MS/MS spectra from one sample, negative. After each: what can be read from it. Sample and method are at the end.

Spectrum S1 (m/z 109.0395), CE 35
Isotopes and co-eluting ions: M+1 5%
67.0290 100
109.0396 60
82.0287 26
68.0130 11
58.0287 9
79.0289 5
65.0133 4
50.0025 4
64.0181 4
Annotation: Losses from the precursor: HCN to 82.0287, C2H2O to 67.0290. By mass alone: 82.0287 C4H4NO-, 68.0130 C3H2NO-, 67.0290 C3H3N2-. Formula: undetermined. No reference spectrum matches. Observed at 1098 s.

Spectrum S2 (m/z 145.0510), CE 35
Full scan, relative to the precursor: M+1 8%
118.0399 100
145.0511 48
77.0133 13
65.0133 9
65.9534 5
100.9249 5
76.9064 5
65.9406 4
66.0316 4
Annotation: Ion C7H5N4-, likely [M-H]- of C7H6N4; structure open. Observed at 1098 s.
Fragment ions: 145.0511 C7H5N4- precursor; 118.0399 C6H4N3- loss of HCN; 77.0133 C4HN2- loss of C3H4N2; 65.0133 C3HN2- loss of C4H4N2

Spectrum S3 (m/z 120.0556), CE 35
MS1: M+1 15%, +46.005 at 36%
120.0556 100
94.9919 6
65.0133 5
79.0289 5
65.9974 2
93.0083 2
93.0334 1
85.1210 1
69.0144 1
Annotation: By mass alone: 93.0334 C6H5O-, 79.0289 C4H3N2-. Possible markers: 93.0334 (phenolate). Formula: undetermined. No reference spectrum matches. Observed at 1099 s.

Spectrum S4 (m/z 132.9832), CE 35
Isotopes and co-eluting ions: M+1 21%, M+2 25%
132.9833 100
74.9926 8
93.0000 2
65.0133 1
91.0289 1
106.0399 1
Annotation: Formula: undetermined. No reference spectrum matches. Observed at 1099 s.

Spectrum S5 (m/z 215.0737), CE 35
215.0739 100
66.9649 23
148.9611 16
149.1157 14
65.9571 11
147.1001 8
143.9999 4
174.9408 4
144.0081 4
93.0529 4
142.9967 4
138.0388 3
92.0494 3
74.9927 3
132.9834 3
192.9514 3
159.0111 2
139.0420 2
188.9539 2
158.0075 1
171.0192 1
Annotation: Formula: undetermined. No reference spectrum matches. Observed at 1099 s.

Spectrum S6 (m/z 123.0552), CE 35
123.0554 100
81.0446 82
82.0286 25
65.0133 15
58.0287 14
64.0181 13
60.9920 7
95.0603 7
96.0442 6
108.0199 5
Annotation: Losses from the precursor: C2H2O to 81.0446. By mass alone: 96.0442 C5H6NO-, 95.0603 C5H7N2-, 82.0286 C4H4NO-, 81.0446 C4H5N2-, 64.0181 C4H2N-. Formula: undetermined. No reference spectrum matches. Observed at 1100 s.

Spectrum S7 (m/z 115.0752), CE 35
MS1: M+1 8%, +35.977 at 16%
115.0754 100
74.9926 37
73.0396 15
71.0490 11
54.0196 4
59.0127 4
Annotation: By mass alone: 73.0396 C2H5N2O-, 59.0127 C2H3O2-. Formula: undetermined. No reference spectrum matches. Observed at 1101 s.

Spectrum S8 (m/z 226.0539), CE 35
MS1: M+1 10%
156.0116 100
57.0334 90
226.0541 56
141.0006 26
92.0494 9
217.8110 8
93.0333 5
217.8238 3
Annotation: By mass alone: 93.0333 C6H5O-, 92.0494 C6H6N-, 57.0334 C3H5O-. Formula: undetermined. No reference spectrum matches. Observed at 1102 s.

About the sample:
Acquired on: Q Exactive
Study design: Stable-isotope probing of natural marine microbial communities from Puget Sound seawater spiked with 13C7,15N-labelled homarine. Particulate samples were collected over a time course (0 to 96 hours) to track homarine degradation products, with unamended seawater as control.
Material: standard mix of compounds in water
Method: HILIC negative mode DDA
Run type: standard
This injection: sample source: Standards; chromatography: HILIC; SeQuant ZIC- pHILIC (150 x 2.1mm,5um)
Project: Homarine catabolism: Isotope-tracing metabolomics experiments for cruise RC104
